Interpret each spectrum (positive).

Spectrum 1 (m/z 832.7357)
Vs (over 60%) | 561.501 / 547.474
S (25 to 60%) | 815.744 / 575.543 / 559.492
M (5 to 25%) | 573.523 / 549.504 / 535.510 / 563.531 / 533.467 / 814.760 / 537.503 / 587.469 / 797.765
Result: Best ion formula, uncertain: C52H98NO6+. Eluted at 27.3 min.

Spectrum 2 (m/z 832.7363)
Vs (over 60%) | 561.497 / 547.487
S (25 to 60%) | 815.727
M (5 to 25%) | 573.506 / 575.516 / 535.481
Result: Best ion formula, uncertain: C52H98NO6+. Eluted at 27.1 min.
Annotated peaks: 573.506: C34H69O6+

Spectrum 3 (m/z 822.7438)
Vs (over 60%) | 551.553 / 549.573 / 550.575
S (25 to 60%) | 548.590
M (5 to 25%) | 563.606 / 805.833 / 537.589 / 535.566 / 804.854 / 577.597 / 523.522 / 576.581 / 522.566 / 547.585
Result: Ion formula C51H98NO6+; adduct and structure open. The selected precursor is its M+2 isotope peak. Eluted at 27.6 min.

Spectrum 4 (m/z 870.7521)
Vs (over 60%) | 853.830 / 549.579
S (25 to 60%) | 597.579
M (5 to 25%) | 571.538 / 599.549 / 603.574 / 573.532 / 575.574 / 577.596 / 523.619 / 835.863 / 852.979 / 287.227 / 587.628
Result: Best ion formula, uncertain: C55H100NO6+. Eluted at 27.4 min.

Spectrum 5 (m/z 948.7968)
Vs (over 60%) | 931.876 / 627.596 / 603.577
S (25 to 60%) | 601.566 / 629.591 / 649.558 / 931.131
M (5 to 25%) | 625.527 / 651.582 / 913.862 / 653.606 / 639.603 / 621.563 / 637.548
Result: Best ion formula, uncertain: C61H106NO6+. Eluted at 27.6 min.

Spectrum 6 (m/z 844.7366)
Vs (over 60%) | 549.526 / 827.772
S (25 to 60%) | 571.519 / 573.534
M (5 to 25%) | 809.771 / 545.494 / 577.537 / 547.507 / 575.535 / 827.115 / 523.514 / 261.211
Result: Best ion formula, uncertain: C53H98NO6+. Eluted at 27.2 min.

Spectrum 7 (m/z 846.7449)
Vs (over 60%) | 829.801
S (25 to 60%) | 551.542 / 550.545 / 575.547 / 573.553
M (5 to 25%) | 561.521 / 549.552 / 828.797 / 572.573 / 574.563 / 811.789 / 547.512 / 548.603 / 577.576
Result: Best ion formula, uncertain: C53H98NO6+. The selected precursor is its M+2 isotope peak. Eluted at 27.2 min.

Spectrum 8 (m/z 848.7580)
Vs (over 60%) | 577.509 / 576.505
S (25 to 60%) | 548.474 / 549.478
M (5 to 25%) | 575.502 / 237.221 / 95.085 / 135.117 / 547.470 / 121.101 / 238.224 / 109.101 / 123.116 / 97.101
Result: Best ion formula, uncertain: C53H100NO6+. The selected precursor is its M+2 isotope peak. Eluted at 27.3 min.

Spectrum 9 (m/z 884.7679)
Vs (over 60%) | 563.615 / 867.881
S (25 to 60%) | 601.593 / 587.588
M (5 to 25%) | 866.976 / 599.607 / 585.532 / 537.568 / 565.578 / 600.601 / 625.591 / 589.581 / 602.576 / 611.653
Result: Best ion formula, uncertain: C56H102NO6+. Eluted at 27.6 min.

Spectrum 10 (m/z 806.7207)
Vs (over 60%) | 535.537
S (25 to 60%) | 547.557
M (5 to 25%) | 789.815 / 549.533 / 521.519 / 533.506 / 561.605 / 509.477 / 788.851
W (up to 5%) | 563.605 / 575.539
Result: Ion formula C50H96NO6+; adduct and structure open. This scan alone may not settle the call. Eluted at 27.2 min.

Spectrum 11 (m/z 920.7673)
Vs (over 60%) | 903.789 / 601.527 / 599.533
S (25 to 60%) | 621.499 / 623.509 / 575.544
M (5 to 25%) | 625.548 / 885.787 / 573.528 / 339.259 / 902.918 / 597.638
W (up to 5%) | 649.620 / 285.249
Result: Best ion formula, uncertain: C59H102NO6+. Eluted at 27.1 min.

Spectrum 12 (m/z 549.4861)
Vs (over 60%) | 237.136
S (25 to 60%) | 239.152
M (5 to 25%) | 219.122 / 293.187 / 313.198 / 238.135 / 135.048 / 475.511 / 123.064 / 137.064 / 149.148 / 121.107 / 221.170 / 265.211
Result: Ion formula C35H65O4+; adduct and structure open. This scan alone may not settle the call. Eluted at 27.4 min.

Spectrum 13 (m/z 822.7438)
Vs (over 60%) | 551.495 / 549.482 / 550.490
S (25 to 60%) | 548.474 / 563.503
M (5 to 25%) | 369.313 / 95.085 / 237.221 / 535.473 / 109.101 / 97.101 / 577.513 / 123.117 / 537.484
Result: Best ion formula, uncertain: C51H98NO6+. The selected precursor is its M+2 isotope peak. Eluted at 27.6 min.

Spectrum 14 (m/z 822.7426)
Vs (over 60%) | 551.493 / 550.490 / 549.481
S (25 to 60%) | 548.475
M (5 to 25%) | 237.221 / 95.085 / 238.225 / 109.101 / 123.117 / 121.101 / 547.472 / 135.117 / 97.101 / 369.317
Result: Ion formula C51H98NO6+; adduct and structure open. The selected precursor is its M+2 isotope peak. Eluted at 27.4 min.

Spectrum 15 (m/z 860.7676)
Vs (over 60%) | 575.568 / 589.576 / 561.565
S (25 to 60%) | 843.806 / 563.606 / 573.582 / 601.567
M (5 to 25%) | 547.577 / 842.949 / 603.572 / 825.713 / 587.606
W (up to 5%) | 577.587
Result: Best ion formula, uncertain: C54H102NO6+. This scan alone may not settle the call. Eluted at 27.6 min.

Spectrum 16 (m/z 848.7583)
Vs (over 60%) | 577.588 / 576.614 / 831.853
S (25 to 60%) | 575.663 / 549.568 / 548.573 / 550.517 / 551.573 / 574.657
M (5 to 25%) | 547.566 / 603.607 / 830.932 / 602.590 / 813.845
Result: Best ion formula, uncertain: C53H100NO6+. The selected precursor is its M+2 isotope peak. Eluted at 27.5 min.

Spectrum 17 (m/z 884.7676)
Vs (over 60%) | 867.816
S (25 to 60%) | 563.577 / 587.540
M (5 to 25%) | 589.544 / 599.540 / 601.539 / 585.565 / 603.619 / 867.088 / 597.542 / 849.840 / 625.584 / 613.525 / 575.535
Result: Ion formula C56H102NO6+; adduct and structure open. Eluted at 27.4 min.

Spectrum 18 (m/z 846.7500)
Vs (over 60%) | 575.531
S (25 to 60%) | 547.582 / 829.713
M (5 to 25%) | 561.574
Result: Best ion formula, uncertain: C53H100NO6+. This scan alone may not settle the call. Eluted at 27.3 min.

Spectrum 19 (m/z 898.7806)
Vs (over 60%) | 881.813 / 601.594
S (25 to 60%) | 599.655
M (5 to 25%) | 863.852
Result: Ion formula C57H104NO6+; adduct and structure open. This scan alone may not settle the call. Eluted at 27.5 min.

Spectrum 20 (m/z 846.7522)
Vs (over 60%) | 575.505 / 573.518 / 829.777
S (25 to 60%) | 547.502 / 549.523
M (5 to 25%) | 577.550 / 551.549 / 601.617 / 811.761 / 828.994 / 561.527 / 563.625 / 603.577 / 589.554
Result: Best ion formula, uncertain: C53H100NO6+. Much of the strong signal is not assigned to this ion. Eluted at 27.6 min.

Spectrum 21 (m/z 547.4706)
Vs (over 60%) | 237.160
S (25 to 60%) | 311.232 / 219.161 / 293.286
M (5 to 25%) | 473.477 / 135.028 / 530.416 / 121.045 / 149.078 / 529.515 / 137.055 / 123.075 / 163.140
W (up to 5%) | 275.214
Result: Ion formula C35H63O4+; adduct and structure open. This scan alone may not settle the call. Eluted at 27.4 min.

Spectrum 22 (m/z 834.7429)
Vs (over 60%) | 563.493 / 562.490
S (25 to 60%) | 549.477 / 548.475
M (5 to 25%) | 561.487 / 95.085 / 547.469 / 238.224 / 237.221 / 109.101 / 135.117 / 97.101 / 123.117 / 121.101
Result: Best ion formula, uncertain: C52H98NO6+. The selected precursor is its M+2 isotope peak. Eluted at 27.1 min.

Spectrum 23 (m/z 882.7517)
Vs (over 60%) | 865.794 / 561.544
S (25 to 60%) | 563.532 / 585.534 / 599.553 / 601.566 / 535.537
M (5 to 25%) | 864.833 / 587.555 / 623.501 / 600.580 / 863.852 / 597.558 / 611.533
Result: Best ion formula, uncertain: C56H100NO6+. Eluted at 27.1 min.

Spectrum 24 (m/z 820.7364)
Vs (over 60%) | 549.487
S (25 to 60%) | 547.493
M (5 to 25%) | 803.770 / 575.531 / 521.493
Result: Best ion formula, uncertain: C51H98NO6+. Eluted at 27.5 min.
Annotated peaks: 521.493: C34H65O3+; 547.493: C32H67O6+; 549.487: C35H65O4+

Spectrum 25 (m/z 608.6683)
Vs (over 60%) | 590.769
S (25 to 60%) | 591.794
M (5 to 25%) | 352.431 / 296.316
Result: Best ion formula, uncertain: C41H86NO+. Eluted at 27.6 min.

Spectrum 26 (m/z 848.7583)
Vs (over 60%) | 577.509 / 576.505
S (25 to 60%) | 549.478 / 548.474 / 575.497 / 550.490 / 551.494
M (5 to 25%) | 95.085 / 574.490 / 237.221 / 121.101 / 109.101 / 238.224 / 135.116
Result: Best ion formula, uncertain: C53H100NO6+. The selected precursor is its M+2 isotope peak. Eluted at 27.5 min.

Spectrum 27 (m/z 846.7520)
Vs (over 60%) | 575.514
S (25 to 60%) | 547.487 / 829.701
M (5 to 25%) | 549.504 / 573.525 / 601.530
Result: Best ion formula, uncertain: C53H100NO6+. Eluted at 27.5 min.

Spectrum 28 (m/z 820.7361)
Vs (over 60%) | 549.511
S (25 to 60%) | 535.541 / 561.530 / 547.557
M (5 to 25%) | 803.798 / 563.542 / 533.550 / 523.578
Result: Best ion formula, uncertain: C51H98NO6+. Eluted at 27.2 min.

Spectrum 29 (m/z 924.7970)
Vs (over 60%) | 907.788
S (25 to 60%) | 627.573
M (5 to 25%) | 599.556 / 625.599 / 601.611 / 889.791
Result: Ion formula C59H106NO6+; adduct and structure open. This scan alone may not settle the call. Much of the strong signal is not assigned to this ion. Eluted at 27.6 min.

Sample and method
Source given for the study: soil microbial community
MS platform: LTQ Orbitrap Velos Pro
Preparation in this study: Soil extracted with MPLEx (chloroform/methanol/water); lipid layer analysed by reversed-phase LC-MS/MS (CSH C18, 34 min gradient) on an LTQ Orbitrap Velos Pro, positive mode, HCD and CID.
Run details: time: 30 min after wet-up; treatment: rewetting with water to 19% gravimetric water; method: LC-MS/MS positive mode, reversed-phase lipidomics; material: arid grassland soil
Data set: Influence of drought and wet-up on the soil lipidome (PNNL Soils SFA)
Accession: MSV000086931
